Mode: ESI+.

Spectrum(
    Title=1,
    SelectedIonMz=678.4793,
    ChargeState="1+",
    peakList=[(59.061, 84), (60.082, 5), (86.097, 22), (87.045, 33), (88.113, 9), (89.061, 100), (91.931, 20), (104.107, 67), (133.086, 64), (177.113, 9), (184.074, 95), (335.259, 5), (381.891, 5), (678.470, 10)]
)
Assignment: Small ions: 104.107 C5H14NO+, 89.061 C4H9O2+, 88.113 C5H14N+, 87.045 C4H7O2+, 86.097 C5H12N+, 59.061 C2H7N2+. Possible markers: 104.107 (choline), 89.061 (polyethylene glycol unit). No confident formula. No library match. RT = 163 s

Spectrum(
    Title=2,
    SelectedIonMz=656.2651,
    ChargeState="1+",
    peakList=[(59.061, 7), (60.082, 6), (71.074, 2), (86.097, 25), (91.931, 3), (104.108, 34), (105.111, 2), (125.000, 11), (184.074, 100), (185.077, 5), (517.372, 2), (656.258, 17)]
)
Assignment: Small ions: 104.108 C5H14NO+, 86.097 C5H12N+, 60.082 C3H10N+, 59.061 C2H7N2+. Possible markers: 104.108 (choline). No confident formula. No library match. RT = 164 s

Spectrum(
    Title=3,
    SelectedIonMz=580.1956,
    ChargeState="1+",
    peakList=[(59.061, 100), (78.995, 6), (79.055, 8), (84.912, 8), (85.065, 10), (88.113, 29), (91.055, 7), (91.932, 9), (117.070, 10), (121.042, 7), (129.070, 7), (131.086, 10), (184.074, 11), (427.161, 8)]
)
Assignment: Small ions: 131.086 C10H11+, 117.070 C9H9+, 91.055 C7H7+, 88.113 C5H14N+, 79.055 C6H7+, 59.061 C2H7N2+. No confident formula. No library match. RT = 164 s

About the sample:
Species: Homo sapiens
Acquired on: Q-Exactive
Preparation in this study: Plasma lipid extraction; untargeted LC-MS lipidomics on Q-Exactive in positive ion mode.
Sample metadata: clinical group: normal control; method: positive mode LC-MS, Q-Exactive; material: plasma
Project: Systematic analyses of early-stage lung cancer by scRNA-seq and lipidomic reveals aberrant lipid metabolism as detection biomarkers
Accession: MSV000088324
